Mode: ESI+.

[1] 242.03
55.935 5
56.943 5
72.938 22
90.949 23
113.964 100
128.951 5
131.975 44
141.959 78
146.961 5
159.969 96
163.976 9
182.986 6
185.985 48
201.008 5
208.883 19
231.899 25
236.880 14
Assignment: Likely inorganic or metal-containing ion. Estimated probability 0.80. Retention time: 8.3 min.

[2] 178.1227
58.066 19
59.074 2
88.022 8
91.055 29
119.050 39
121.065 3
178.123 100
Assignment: Unassigned. Retention time: 8.3 min.

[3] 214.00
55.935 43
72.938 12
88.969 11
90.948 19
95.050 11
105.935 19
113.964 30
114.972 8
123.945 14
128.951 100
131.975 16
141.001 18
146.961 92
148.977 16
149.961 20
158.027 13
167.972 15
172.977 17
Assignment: Likely inorganic or metal-containing ion. Estimated probability 0.80. Retention time: 8.4 min.

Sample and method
Organism: Fusarium avenaceum
Acquired on: Q Exactive Plus
Preparation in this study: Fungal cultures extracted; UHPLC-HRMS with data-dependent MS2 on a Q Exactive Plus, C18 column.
Study design: Untargeted metabolomics of environmental fungal strains isolated from the region, grown in culture. Culture medium blanks are included alongside the strains for comparison.
Sample: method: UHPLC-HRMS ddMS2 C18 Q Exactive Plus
Title: environmental fungi dataset 01
